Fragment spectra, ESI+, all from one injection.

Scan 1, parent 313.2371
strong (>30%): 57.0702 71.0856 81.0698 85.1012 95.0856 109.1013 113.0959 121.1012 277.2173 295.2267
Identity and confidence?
Composition C18H33O4+; not identified further. A better scan would help confirm this. Estimated probability 0.96. Observed at 827 s.
Candidates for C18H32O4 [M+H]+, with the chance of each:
10% 10,12-dioxooctadecanoic acid, CCCCCCC(=O)CC(=O)CCCCCCCCC(=O)O
90% not listed
Peak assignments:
57.0702: C4H9+
71.0856: C5H11+
81.0698: C6H9+
85.1012: C6H13+
95.0856: C7H11+
109.1013: C8H13+
113.0959: C7H13O+
121.1012: C9H13+
295.2267: C18H31O3+ (loss of H2O)

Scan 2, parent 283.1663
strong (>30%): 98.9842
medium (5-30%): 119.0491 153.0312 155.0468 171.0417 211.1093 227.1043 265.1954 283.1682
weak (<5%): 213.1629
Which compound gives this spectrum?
Tentative composition C12H28O5P+. Another ion of the same compound would help confirm this. Estimated probability 0.69. Observed at 823 s.
Peak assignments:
98.9842: H4O4P+
119.0491: C8H7O+
153.0312: C4H10O4P+
155.0468: C4H12O4P+
171.0417: C4H12O5P+
211.1093: C8H20O4P+ (loss of C4H8O)
227.1043: C8H20O5P+ (loss of C4H8)
283.1682: precursor

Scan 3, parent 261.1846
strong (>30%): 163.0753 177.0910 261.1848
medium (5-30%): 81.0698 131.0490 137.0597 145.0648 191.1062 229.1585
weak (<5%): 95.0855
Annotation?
Tentatively Paradol, CCCCCCCC(=O)CCc1ccc(O)c(OC)c1 (C17H26O3, [M+H-H2O]+). Class: Phenols. Estimated probability 0.63. Observed at 826 s.
Candidates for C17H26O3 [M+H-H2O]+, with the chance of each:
63% Paradol, CCCCCCCC(=O)CCc1ccc(O)c(OC)c1
37% not listed
Peak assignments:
81.0698: C6H9+
95.0855: C7H11+
131.0490: C9H7O+
137.0597: C8H9O2+
145.0648: C10H9O+
163.0753: C10H11O2+ (loss of C7H14)
177.0910: C11H13O2+ (loss of C6H12)
191.1062: C12H15O2+ (loss of C5H10)
229.1585: C16H21O+ (loss of CH4O)
261.1848: precursor

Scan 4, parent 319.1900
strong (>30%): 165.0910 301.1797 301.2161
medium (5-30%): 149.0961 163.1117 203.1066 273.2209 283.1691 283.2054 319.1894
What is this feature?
Tentative composition C19H27O4+. Another ion of the same compound would help confirm this. Estimated probability 0.60. Observed at 827 s.
Peak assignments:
149.0961: C10H13O+
163.1117: C11H15O+
165.0910: C10H13O2+
203.1066: C13H15O2+
283.1691: C19H23O2+ (loss of 2 H2O)
301.1797: C19H25O3+ (loss of H2O)
319.1894: precursor

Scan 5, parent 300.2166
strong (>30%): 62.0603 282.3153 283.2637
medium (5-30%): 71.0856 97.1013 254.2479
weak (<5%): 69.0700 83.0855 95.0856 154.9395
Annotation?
Tentative composition C16H30NO4+. A better scan would help confirm this. Some main peaks are unassigned, so the spectrum may be mixed. Observed at 826 s.

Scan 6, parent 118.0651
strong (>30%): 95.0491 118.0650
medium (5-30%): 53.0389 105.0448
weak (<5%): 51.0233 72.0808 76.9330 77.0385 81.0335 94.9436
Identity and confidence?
Composition C8H8N+; not identified further. Observed at 825 s.

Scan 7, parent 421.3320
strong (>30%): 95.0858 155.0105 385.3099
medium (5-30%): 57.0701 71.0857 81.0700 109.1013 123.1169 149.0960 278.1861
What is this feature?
Tentative composition C26H45O4+. A better scan would help confirm this. Estimated probability 0.80. Observed at 826 s.
Peak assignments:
57.0701: C4H9+
71.0857: C5H11+
81.0700: C6H9+
95.0858: C7H11+
109.1013: C8H13+
123.1169: C9H15+
149.0960: C10H13O+
385.3099: C26H41O2+ (loss of 2 H2O)

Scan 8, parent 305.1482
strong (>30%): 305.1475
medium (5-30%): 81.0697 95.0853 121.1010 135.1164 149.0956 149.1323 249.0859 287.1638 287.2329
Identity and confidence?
C12H27NaO5P+; most likely C12H27O5P as [M+Na]+. No structure assigned. A better scan would help confirm this. Estimated probability 0.82. Observed at 826 s.
Peak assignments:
81.0697: C6H9+
95.0853: C7H11+
121.1010: C9H13+
135.1164: C10H15+
149.0956: C10H13O+
149.1323: C11H17+
249.0859: C8H19NaO5P+ (loss of C4H8)
305.1475: precursor

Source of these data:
Source: Homo sapiens
Method: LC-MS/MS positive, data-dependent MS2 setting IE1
Treatment: vegan diet
Material: stool
Extract: lyophilized
Study: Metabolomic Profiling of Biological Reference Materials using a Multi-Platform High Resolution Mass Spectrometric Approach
Tags: Metabolomics, Biofluid
